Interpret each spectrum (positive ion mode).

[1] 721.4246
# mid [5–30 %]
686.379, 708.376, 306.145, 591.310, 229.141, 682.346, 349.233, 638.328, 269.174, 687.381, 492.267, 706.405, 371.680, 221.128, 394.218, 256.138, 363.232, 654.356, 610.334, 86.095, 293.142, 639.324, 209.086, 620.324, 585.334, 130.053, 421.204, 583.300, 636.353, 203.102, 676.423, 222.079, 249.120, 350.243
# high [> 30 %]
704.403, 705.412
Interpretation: Ion C34H57N8O9+, likely [M+NH4]+ of C34H53N7O9; structure open. This ion alone may not settle the call. Retention time: 4.5 min.

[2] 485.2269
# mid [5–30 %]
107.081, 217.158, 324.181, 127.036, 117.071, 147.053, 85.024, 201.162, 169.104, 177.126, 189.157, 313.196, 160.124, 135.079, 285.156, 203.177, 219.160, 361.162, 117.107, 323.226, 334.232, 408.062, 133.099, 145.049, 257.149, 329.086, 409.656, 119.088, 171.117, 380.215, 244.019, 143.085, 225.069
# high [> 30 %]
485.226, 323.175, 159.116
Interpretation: Mass differences fit C6H10O5 to 323.175. Fragments with one fitting formula: 171.117 C13H15+. Retention time: 4.3 min.

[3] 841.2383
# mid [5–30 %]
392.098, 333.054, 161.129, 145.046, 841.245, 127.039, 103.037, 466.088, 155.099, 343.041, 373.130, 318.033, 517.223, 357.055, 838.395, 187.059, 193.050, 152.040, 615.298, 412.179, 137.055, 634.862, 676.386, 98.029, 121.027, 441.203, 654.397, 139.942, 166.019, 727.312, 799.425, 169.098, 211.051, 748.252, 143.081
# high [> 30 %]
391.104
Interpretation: Ion formula probably C37H45O22+. A better scan would help confirm this. Retention time: 4.2 min.

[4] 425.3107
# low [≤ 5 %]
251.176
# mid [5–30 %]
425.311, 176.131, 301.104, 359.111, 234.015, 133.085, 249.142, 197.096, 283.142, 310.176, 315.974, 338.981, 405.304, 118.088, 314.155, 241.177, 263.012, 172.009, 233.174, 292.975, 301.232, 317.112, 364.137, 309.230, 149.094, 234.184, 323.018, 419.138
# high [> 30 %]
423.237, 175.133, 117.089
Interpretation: Ion formula probably C21H45O8+. Much of the strong signal is not assigned to this ion. Retention time: 4.3 min.

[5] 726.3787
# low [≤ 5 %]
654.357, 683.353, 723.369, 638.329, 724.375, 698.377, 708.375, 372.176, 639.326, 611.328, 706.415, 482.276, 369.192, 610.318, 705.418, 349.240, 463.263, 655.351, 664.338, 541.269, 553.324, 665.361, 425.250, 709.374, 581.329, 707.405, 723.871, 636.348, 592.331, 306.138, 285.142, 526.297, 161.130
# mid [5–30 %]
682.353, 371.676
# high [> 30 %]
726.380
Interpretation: Ion formula probably C34H53N7NaO9+. Retention time: 4.5 min.

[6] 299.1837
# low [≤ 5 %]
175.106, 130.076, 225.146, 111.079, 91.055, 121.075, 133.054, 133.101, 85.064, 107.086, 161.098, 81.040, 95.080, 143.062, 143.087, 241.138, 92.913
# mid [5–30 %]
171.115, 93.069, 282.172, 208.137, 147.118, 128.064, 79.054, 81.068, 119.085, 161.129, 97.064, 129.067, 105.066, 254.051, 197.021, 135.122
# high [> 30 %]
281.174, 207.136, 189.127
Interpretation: Tentatively Artemether, COC1OC2OC3(C)CCC4C(C)CCC(C1C)C24OO3 (C16H26O5, [M+H]+). A better scan would help confirm this. Retention time: 4.6 min.
Structure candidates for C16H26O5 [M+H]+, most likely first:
  Artemether, COC1OC2OC3(C)CCC4C(C)CCC(C1C)C24OO3, p=53%
  not listed, p=47%

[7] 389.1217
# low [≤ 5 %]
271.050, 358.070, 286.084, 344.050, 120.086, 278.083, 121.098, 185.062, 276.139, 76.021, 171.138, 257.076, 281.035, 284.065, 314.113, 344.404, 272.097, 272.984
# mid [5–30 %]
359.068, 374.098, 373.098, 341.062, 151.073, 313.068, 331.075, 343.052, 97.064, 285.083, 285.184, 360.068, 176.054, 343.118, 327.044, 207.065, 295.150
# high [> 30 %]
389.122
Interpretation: Ion C20H21O8+, likely [M+H]+ of C20H20O8; structure open. Retention time: 4.4 min.

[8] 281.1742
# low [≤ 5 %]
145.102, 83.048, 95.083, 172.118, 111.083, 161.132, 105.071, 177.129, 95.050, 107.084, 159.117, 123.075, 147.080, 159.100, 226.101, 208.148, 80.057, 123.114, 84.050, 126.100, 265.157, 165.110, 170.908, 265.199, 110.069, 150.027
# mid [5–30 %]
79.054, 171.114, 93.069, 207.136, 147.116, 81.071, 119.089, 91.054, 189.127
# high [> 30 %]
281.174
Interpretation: Ion C16H25O4+, likely [M+H]+ of C16H24O4; structure open. Retention time: 4.4 min.
Structure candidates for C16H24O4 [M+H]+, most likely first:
  CC1CCCC=CC2CC(O)CC2C(O)C=CC(=O)O1, p=12%
  1,3-dioxan-5-yl 5-(2-bicyclo[2.2.1]hept-5-enyl)pentanoate, O=C(CCCCC1CC2C=CC1C2)OC1COCOC1, p=4%
  not listed, p=84%

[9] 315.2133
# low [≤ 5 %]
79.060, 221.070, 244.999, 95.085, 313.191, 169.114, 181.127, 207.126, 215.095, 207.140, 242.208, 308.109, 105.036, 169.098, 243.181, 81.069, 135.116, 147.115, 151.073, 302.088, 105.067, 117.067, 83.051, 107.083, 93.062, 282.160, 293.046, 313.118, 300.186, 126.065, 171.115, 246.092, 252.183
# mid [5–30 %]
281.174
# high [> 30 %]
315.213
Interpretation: Composition C15H32NaO5+; not identified further. This ion alone may not settle the call. Retention time: 4.6 min.

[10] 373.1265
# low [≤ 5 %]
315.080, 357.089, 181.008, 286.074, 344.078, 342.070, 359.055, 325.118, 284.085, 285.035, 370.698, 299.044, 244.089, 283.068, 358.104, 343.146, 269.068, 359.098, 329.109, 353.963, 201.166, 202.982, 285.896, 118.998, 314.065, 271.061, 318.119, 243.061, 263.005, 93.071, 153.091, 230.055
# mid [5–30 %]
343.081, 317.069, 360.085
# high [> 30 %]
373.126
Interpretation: Composition C20H21O7+; not identified further. A better scan would help confirm this. Retention time: 4.6 min.

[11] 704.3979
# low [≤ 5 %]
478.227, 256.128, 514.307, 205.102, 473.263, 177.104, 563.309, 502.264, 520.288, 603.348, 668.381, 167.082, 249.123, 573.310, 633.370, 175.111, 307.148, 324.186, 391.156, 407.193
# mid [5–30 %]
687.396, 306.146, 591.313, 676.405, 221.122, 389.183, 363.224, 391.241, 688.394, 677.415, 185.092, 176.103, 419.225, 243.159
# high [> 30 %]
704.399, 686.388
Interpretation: Ion C34H54N7O9+, likely [M+H]+ of C34H53N7O9; structure open. Retention time: 4.5 min.

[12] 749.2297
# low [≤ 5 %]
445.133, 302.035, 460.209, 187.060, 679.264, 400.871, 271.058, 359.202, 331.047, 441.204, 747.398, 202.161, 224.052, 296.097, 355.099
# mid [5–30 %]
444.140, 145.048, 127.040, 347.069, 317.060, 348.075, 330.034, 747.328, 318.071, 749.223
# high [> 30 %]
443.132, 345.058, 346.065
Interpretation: Ion formula probably C35H41O18+. Retention time: 4.4 min.

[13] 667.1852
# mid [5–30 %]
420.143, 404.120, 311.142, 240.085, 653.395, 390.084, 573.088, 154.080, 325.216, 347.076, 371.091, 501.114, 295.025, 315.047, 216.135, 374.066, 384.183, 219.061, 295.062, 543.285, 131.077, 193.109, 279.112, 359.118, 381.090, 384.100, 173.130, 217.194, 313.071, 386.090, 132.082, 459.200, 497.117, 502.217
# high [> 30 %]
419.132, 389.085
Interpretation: Ion formula probably C30H35O17+. Retention time: 4.2 min.

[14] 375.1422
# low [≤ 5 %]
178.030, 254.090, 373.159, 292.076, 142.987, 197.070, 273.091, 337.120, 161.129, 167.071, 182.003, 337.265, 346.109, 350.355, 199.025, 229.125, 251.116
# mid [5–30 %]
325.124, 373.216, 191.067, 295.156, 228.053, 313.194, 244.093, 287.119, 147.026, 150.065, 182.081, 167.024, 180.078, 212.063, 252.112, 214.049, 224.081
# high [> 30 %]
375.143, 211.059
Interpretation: Ion C20H23O7+, likely [M+H]+ of C20H22O7; structure open. A better scan would help confirm this. Retention time: 4.3 min.
Structure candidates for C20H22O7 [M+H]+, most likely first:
  COc1ccc(C=CC(=O)c2c(O)cc(OC)c(OC)c2OC)c(OC)c1, p=5%
  COc1ccc(C=CC(=O)c2c(O)cc(OC)c(OC)c2OC)cc1OC, p=4%
  COc1ccc(OC)c(C=CC(=O)c2c(OC)cc(OC)c(OC)c2O)c1, p=4%
  not listed, p=87%

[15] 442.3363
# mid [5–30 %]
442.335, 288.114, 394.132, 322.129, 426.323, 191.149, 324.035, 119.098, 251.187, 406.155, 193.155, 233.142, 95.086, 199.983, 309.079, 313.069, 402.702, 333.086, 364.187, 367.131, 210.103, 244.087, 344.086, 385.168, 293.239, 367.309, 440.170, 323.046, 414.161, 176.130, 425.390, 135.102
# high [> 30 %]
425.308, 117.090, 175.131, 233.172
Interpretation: Tentatively PPG (7), CC(O)COC(C)COC(C)COC(C)COC(C)COC(C)COC(C)CO (C21H44O8, [M+NH4]+). Retention time: 4.3 min.
Structure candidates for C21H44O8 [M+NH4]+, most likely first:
  PPG (7), CC(O)COC(C)COC(C)COC(C)COC(C)COC(C)COC(C)CO, p=58%
  not listed, p=42%

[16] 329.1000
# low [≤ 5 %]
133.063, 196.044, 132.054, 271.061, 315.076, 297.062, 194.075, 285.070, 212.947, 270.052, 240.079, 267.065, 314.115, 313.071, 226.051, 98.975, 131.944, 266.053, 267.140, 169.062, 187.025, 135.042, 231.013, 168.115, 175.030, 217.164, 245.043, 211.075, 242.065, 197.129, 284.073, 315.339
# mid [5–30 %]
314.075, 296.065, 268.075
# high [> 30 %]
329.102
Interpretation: Ion C18H17O6+, likely [M+H]+ of C18H16O6; structure open. Retention time: 4.4 min.
Structure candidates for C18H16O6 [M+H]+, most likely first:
  COc1ccc(-c2cc(=O)c3c(OC)c(O)c(OC)cc3o2)cc1, p=10%
  not listed, p=90%

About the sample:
Source: Citrus sinensis
MS platform: maXis 4G
Extract: ethanol (100%)
Material: leaf
Title: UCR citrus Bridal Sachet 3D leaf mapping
